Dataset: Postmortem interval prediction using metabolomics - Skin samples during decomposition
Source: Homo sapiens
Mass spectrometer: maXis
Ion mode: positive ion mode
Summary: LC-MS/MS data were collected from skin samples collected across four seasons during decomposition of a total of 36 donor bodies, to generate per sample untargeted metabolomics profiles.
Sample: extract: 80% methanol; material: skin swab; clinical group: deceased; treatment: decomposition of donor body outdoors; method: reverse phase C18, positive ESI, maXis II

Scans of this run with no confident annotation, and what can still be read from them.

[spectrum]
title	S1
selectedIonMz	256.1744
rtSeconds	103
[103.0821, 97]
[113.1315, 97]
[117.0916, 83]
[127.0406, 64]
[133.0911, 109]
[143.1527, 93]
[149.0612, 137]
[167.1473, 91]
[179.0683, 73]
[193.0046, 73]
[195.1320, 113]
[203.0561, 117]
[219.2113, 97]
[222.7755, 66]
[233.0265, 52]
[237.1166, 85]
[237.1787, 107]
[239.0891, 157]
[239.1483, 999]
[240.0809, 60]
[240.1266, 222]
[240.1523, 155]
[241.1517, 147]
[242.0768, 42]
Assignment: Ion formula C10H26NO6+; adduct and structure open. A better scan would help confirm this.

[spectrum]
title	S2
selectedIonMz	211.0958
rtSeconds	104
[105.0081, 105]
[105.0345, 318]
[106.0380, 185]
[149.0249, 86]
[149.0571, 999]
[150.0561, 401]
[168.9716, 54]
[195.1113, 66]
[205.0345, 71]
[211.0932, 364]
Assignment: Best ion formula, uncertain: C11H15O4+. A better scan would help confirm this. Some main peaks are unassigned, so the spectrum may be mixed.

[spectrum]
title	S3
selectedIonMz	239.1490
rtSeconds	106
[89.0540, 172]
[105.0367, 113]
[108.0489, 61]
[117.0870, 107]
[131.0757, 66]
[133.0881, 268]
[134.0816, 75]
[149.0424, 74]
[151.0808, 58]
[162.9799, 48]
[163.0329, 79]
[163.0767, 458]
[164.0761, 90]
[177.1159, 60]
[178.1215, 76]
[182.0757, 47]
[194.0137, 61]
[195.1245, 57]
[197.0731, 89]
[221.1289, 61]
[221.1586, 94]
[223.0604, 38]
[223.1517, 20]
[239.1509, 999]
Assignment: Best ion formula, uncertain: C10H23O6+. A better scan would help confirm this.

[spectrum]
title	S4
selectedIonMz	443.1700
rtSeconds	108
[149.0560, 105] C7H10NaO2+
[163.0684, 107]
[203.0350, 81] C11H7O4+
[233.0812, 999] C13H13O4+
[234.0702, 165]
[234.1259, 30]
[234.2576, 23]
[235.0876, 65]
[280.1073, 81]
[283.1035, 121]
[285.0646, 84]
[302.0395, 61]
[312.1232, 39]
[337.0787, 93]
[368.2494, 65]
[377.0304, 86]
[407.1314, 58]
[427.2505, 56]
[436.0743, 49]
Assignment: Ion formula C22H28NaO8+; adduct and structure open. A better scan would help confirm this. (p = 0.91)

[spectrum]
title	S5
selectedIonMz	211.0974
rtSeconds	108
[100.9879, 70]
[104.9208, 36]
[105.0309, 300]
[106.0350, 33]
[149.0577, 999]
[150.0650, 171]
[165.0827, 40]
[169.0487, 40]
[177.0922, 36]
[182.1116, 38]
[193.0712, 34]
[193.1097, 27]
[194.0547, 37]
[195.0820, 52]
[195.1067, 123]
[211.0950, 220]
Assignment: Ion formula C11H15O4+; adduct and structure open. A better scan would help confirm this. Some main peaks are unassigned, so the spectrum may be mixed.

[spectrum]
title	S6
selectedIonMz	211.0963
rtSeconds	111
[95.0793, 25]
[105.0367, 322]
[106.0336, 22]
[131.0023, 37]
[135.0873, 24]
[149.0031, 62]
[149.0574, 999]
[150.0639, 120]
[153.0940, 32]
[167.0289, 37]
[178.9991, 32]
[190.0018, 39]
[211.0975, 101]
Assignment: Ion formula C11H15O4+; adduct and structure open. A better scan would help confirm this. Some main peaks are unassigned, so the spectrum may be mixed.

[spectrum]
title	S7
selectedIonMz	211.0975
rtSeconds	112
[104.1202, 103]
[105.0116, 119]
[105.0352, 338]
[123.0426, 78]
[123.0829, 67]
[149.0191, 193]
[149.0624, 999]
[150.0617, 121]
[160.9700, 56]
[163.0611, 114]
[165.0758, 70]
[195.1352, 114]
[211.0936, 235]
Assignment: Ion formula C11H15O4+; adduct and structure open. A better scan would help confirm this. Some main peaks are unassigned, so the spectrum may be mixed.

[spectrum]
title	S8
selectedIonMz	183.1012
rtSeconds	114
[93.1298, 23]
[99.0459, 102] C5H7O2+ (C5H8O lost)
[101.0600, 64] C5H9O2+ (C5H6O lost)
[105.0697, 46] C8H9+ (C2H6O3 lost)
[108.0887, 67]
[113.9684, 100]
[125.0402, 18]
[125.0958, 54] C8H13O+ (C2H2O2 lost)
[141.0878, 79]
[147.0753, 141]
[155.1063, 151] C9H15O2+ (CO lost)
[159.9694, 183]
[164.0847, 23]
[165.0904, 336] C10H13O2+ (H2O lost)
[177.9546, 51]
[183.1017, 999] precursor
Assignment: Best ion formula, uncertain: C10H15O3+. (p = 0.74).
Candidates for C10H14O3 [M+H]+, with the chance of each: 4% 9-oxatetracyclo[5.4.0.03,10.04,8]undecane-2,6-diol, OC1CC2C3OC4CC(C(O)C42)C13 | 4% 4-ethyl-5-hydroxy-2,6-dimethylcyclohex-4-ene-1,3-dione, CCC1=C(O)C(C)C(=O)C(C)C1=O | 3% CC(C)C1CC2=C(OCCO2)C1=O | 89% not listed

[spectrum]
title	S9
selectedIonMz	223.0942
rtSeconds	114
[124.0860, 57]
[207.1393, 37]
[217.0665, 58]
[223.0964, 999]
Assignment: Best ion formula, uncertain: C10H16NaO4+. A better scan would help confirm this.

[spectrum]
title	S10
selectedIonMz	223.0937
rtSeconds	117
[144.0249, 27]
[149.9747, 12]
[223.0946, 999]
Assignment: Ion formula C10H16NaO4+; adduct and structure open. Another ion of the same compound would help confirm this.

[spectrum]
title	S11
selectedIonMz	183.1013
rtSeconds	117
[97.0633, 68] C6H9O+ (C4H6O2 lost)
[99.0436, 74] C5H7O2+ (C5H8O lost)
[100.0804, 54]
[109.1025, 71] C8H13+ (C2H2O3 lost)
[119.0921, 37]
[123.0862, 78]
[127.0756, 53] C7H11O2+ (C3H4O lost)
[137.0951, 73] C9H13O+ (CH2O2 lost)
[141.0966, 40]
[159.9682, 32]
[165.0532, 60]
[165.0916, 180] C10H13O2+ (H2O lost)
[166.0677, 44]
[167.1050, 57]
[183.1012, 999] precursor
Assignment: C10H15O3+; most likely C10H14O3 as [M+H]+. No structure assigned. (p = 0.84)

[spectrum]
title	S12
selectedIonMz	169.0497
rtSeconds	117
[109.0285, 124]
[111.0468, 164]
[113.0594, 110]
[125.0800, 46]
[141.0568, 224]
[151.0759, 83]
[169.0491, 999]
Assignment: C8H9O4+; most likely C8H8O4 as [M+H]+. No structure assigned.

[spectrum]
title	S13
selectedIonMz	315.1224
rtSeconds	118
[105.0347, 134] C7H5O+ benzoyl
[148.9854, 31]
[149.0598, 999] C9H9O2+ (C9H10O3 lost)
[150.0608, 132]
Assignment: [M+H]+ of C18H18O5, probably Diethylene glycol dibenzoate, O=C(OCCOCCOC(=O)c1ccccc1)c1ccccc1. A better scan would help confirm this. (p = 0.71).
Candidates for C18H18O5 [M+H]+, with the chance of each: 71% Diethylene glycol dibenzoate, O=C(OCCOCCOC(=O)c1ccccc1)c1ccccc1 | 29% not listed

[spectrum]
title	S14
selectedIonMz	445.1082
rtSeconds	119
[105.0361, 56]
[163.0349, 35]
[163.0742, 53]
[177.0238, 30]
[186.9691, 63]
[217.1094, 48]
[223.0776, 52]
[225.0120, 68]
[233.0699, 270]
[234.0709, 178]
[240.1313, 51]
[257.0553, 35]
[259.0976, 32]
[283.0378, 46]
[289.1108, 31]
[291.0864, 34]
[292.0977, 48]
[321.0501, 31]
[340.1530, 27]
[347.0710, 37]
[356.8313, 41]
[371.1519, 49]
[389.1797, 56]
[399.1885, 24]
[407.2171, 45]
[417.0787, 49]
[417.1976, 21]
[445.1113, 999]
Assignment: Ion formula C20H22NaO10+; adduct and structure open. Another ion of the same compound would help confirm this.

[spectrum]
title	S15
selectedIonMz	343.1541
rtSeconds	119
[105.0351, 170] C7H5O+
[139.0548, 63] C11H7+
[163.0356, 75]
[163.0767, 999] C10H11O2+ (C10H12O3 lost)
[164.0822, 290]
[167.0298, 35]
[191.0653, 30]
[235.1122, 33]
[279.2155, 37]
[297.0342, 40]
[309.0291, 36]
[319.0420, 41]
[326.1734, 23]
[341.0802, 51]
[341.2686, 28]
Assignment: Tentatively Di(propylene glycol) dibenzoate, CC(COCC(C)OC(=O)c1ccccc1)OC(=O)c1ccccc1 (C20H22O5, [M+H]+). Class: Benzene and substituted derivatives. (p = 0.59).
Candidates for C20H22O5 [M+H]+, with the chance of each: 59% Di(propylene glycol) dibenzoate, CC(COCC(C)OC(=O)c1ccccc1)OC(=O)c1ccccc1 | 11% 2-(2-benzoyloxypropoxy)propyl benzoate, CC(COC(=O)c1ccccc1)OCC(C)OC(=O)c1ccccc1 | 10% 3-(3-benzoyloxypropoxy)propyl benzoate, O=C(OCCCOCCCOC(=O)c1ccccc1)c1ccccc1 | 9% 2-(1-benzoyloxypropan-2-yloxy)propyl benzoate, CC(COC(=O)c1ccccc1)OC(C)COC(=O)c1ccccc1 | 11% not listed

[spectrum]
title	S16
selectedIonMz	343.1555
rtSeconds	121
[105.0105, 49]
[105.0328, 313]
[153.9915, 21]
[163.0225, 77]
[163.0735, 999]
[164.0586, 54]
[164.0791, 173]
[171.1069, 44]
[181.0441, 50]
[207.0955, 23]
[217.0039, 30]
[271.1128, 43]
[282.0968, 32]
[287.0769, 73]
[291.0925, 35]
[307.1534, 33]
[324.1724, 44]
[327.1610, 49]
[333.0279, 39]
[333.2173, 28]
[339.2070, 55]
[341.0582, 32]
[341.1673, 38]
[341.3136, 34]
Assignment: Ion formula C20H23O5+; adduct and structure open. A better scan would help confirm this. Some main peaks are unassigned, so the spectrum may be mixed.

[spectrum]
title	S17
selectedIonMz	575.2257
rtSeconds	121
[198.9909, 27]
[225.0445, 40]
[232.1581, 28]
[233.0779, 97] C11H14NaO4+
[234.0535, 30]
[234.0889, 35]
[239.2495, 32]
[259.0896, 29]
[261.0576, 40]
[261.1067, 361]
[262.1107, 42]
[263.0601, 38]
[263.1455, 29]
[281.0923, 30]
[287.0526, 35]
[291.0834, 33]
[336.9174, 33]
[337.0321, 107]
[337.1057, 804]
[338.1012, 114]
[338.1142, 97]
[339.0300, 37]
[364.3098, 39]
[365.1351, 999]
[366.1502, 190]
[367.2287, 35]
[376.0394, 32]
[545.2160, 41] C30H34NaO8+ (CH2O lost)
Assignment: C31H36NaO9+; most likely C31H36O9 as [M+Na]+. No structure assigned. A better scan would help confirm this. (p = 0.74)

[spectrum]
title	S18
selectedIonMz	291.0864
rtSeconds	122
[123.0159, 80]
[123.0449, 597] C7H7O2+ (C8H8O4 lost)
[124.0451, 94]
[125.0484, 69]
[139.0400, 999] C7H7O3+ (C8H8O3 lost)
[140.0471, 108]
[148.0495, 110]
[162.0405, 55]
[165.0227, 74]
[165.0589, 266]
[166.0519, 71]
[169.0374, 154]
[179.0732, 112]
[181.0300, 85]
[191.0644, 48]
[193.9931, 71]
[201.0604, 89]
[207.0212, 58]
[207.0655, 310] C11H11O4+ (C4H4O2 lost)
[209.9507, 117]
[215.0221, 85]
[230.0821, 85]
[247.9673, 105]
[251.0269, 110]
[266.9193, 74]
[269.0758, 85]
[275.0147, 76]
[291.0886, 944] precursor
Assignment: Tentatively epicatechin, Oc1cc(O)c2c(c1)OC(c1ccc(O)c(O)c1)C(O)C2 or a related isomer (C15H14O6, [M+H]+). Class: Flavonoids. (p = 0.52).
Candidates for C15H14O6 [M+H]+, with the chance of each: 32% epicatechin, Oc1cc(O)c2c(c1)OC(c1ccc(O)c(O)c1)C(O)C2 | 5% O=C1C=CC(C2Oc3cc(O)cc(O)c3CC2O)CC1=O | 63% not listed

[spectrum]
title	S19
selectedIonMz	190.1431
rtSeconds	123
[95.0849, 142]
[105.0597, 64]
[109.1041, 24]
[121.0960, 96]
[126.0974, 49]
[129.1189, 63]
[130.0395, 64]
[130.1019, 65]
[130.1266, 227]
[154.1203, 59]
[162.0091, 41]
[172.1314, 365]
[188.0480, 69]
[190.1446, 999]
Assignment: Ion formula C9H20NO3+; adduct and structure open. A better scan would help confirm this.
